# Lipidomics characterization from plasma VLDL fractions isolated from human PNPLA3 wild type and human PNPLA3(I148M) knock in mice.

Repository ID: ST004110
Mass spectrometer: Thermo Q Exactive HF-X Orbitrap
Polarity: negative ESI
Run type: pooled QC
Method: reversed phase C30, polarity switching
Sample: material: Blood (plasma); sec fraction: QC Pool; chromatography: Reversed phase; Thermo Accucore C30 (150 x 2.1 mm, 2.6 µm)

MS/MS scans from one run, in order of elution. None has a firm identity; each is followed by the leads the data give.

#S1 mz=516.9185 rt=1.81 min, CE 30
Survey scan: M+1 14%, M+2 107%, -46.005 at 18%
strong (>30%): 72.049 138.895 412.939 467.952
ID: Reads as inorganic or metal-containing ion.

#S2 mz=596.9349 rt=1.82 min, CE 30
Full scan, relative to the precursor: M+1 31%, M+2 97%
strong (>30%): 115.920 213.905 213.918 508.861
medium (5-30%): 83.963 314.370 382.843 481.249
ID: Reads as inorganic or metal-containing ion.

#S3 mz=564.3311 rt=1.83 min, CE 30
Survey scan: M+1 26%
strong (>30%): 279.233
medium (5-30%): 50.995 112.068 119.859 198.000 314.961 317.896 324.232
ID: Likely the lipid LPC 18:2 (C26H50NO7P, [M+HCOO]-).

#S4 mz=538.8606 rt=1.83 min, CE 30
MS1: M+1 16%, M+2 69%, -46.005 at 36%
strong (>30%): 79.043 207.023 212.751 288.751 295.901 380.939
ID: Reads as inorganic or metal-containing ion.

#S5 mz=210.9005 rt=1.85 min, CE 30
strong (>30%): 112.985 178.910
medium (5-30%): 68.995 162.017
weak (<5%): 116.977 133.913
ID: Reads as inorganic or metal-containing ion. The spectrum may be mixed.

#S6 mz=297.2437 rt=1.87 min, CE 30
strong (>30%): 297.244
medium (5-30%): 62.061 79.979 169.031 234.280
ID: Ion formula probably C18H33O3-. The spectrum may be mixed.

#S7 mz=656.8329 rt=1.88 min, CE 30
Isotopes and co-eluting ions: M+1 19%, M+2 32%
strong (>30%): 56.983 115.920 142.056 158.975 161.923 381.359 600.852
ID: Reads as inorganic or metal-containing ion.

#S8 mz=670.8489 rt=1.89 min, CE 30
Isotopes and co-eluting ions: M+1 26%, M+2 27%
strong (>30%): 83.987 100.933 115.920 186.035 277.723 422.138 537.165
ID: Reads as inorganic or metal-containing ion.

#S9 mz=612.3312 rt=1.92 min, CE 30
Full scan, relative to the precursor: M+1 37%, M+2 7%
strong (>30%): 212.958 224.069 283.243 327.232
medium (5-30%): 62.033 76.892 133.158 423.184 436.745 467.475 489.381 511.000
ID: Ion formula probably C31H51NO9P-.

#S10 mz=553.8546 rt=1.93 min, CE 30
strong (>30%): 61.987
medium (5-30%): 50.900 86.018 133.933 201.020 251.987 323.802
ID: Reads as inorganic or metal-containing ion.

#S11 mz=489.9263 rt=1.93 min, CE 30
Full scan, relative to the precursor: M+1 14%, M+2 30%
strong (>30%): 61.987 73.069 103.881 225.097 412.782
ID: Reads as inorganic or metal-containing ion.

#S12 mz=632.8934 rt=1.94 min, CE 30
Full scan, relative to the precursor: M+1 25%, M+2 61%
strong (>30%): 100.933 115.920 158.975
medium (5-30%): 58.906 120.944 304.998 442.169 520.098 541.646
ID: Reads as inorganic or metal-containing ion.

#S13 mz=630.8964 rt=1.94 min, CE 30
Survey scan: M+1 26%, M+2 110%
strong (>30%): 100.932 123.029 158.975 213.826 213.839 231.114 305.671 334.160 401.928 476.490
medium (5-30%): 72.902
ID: Reads as inorganic or metal-containing ion.

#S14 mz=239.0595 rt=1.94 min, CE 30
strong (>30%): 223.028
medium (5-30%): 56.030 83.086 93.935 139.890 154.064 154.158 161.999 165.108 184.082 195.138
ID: Formula candidates: C8H15O6S- (score 0.58, explains 47%); C11H12ClN2O2- (score 0.21, explains 40%). Top candidate: [M-H]- of C8H16O6S. Under C8H15O6S-: fragments: 223.028 C7H11O6S-, 83.086 C6H11-. The spectrum may be mixed.

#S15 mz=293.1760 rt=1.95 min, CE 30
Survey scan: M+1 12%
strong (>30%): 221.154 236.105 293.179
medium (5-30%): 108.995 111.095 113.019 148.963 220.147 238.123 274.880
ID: Formula candidates: C17H25O4- (score 0.75, explains 49%).

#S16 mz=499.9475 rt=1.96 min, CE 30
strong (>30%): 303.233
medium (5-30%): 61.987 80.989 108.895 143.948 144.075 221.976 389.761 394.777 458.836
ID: Reads as inorganic or metal-containing ion. The spectrum may be mixed.

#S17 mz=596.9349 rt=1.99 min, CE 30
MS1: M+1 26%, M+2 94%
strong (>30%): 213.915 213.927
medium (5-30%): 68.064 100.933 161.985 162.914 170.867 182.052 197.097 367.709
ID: Reads as inorganic or metal-containing ion.

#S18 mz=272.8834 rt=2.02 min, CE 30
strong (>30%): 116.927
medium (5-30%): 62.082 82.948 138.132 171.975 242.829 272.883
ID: Reads as inorganic or metal-containing ion.

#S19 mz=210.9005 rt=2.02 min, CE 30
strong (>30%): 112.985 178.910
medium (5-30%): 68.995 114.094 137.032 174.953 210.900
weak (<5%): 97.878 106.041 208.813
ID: Reads as inorganic or metal-containing ion. The spectrum may be mixed.
